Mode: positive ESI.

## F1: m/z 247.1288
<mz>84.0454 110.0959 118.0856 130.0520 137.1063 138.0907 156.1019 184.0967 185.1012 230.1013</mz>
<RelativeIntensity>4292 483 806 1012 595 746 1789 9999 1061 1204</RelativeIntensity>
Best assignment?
Tentatively gamma-glutamylvaline, CC(C)C(NC(=O)CCC(N)C(=O)O)C(=O)O (C10H18N2O5, [M+H]+). Confidence 0.53. Eluted at 26 s.
Peak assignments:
  m/z 110.0959 C7H12N+
  m/z 118.0856 C5H12NO2+
  m/z 130.0520 C8H6N2+•
  m/z 137.1063 C8H13N2+
  m/z 138.0907 C8H12NO+
  m/z 156.1019 C8H14NO2+ loss of C2H5NO3
  m/z 184.0967 C9H14NO3+ loss of CH5NO2
Chance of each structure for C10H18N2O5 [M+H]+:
  gamma-glutamylvaline, CC(C)C(NC(=O)CCC(N)C(=O)O)C(=O)O 53%
  2-amino-5-[[(1S)-1-carboxybutyl]amino]-5-oxopentanoic acid, CCCC(NC(=O)CCC(N)C(=O)O)C(=O)O 4%
  H-glu-val-oh, CC(C)C(NC(=O)C(N)CCC(=O)O)C(=O)O 3%
  other 40%

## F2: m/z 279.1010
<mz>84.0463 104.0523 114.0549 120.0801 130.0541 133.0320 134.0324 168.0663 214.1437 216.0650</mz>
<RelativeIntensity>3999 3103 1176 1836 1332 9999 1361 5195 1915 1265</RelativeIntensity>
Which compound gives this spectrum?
Tentatively gamma-Glutamylmethionine, CSCCC(NC(=O)CCC(N)C(=O)O)C(=O)O (C10H18N2O5S, [M+H]+). Likely class: Carboxylic acids and derivatives. Confidence 0.58. Eluted at 27 s.
Peak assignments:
  m/z 104.0523 C4H10NS+
  m/z 114.0549 C5H8NO2+
  m/z 120.0801 C8H10N+
  m/z 133.0320 C5H9O2S+
  m/z 168.0663 C8H10NO3+
Chance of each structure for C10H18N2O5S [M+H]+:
  gamma-Glutamylmethionine, CSCCC(NC(=O)CCC(N)C(=O)O)C(=O)O 58%
  other 42%

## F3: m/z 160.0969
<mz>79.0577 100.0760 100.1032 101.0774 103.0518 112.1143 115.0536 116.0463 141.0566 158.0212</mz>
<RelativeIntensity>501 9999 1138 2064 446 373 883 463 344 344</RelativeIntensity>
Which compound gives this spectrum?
Ion C7H14NO3+, likely [M+H]+ of C7H13NO3; structure open. A better scan would help confirm this. Confidence 0.93. Eluted at 31 s.
Peak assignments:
  m/z 100.0760 C5H10NO+ loss of C2H4O2
Chance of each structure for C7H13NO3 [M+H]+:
  C2:0 N-Acyl 5-aminovaleric acid, CC(=O)NCCCCC(=O)O 34%
  3-morpholin-4-ylpropanoic acid, O=C(O)CCN1CCOCC1 3%
  other 63%

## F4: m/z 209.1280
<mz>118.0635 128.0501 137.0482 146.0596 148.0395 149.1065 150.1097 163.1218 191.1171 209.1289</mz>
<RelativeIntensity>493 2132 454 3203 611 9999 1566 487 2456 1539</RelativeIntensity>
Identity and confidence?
Ion formula C11H17N2O2+; adduct and structure open. A better scan would help confirm this. Confidence 0.96. Eluted at 38 s.
Peak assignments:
  m/z 128.0501 C9H6N+ loss of C2H11NO2
  m/z 146.0596 C9H8NO+ loss of C2H9NO
  m/z 149.1065 C9H13N2+ loss of C2H4O2
  m/z 191.1171 C11H15N2O+ loss of H2O
  m/z 209.1289 C11H17N2O2+ (precursor)

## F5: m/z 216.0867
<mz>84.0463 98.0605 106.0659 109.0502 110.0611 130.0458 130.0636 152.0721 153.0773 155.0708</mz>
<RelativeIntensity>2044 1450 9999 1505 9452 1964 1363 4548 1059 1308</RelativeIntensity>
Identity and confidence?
Tentative composition C9H14NO5+. Eluted at 39 s.

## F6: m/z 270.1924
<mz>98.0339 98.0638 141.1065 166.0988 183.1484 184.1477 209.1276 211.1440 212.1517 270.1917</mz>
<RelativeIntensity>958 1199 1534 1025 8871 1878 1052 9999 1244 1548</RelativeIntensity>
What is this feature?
Tentatively cyclo(L-Leu-Arg), CC(C)CC1NC(=O)C(CCCNC(=N)N)NC1=O or a related isomer (C12H23N5O2, [M+H]+). Likely class: Carboxylic acids and derivatives. Confidence 0.50. Eluted at 43 s.
Peak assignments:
  m/z 183.1484 C10H19N2O+ loss of C2H5N3O
  m/z 209.1276 C11H17N2O2+ loss of CH7N3
  m/z 211.1440 C11H19N2O2+ loss of CH5N3
  m/z 270.1917 C12H24N5O2+ (precursor)
Chance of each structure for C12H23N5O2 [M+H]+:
  cyclo(L-Leu-Arg), CC(C)CC1NC(=O)C(CCCNC(=N)N)NC1=O 40%
  CCC(C)C1NC(=O)C(CCCNC(=N)N)NC1=O (in silico) 5%
  other 55%

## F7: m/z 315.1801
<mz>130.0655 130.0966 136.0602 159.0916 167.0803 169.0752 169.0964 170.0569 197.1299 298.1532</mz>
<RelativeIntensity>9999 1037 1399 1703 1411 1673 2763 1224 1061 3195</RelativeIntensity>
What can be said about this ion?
Ion C17H23N4O2+, likely [M+H]+ of C17H22N4O2; structure open. A better scan would help confirm this. Confidence 0.85. Eluted at 43 s.
Peak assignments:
  m/z 130.0655 C9H8N+
  m/z 130.0966 C5H12N3O+
  m/z 159.0916 C10H11N2+
  m/z 169.0752 C11H9N2+
  m/z 169.0964 C8H13N2O2+

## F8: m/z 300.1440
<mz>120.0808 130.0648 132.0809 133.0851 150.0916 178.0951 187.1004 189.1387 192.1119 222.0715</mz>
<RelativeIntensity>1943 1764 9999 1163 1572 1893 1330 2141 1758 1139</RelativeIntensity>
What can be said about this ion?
Tentative composition C14H22NO6+. Confidence 0.87. Eluted at 45 s.
Peak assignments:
  m/z 120.0808 C8H10N+
  m/z 130.0648 C9H8N+
  m/z 132.0809 C9H10N+
  m/z 150.0916 C9H12NO+

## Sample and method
Sample origin: Mus musculus
MS platform: impact
Extract: methanol-water (1:1)
Health: healthy
Material: caecum tissue
Method: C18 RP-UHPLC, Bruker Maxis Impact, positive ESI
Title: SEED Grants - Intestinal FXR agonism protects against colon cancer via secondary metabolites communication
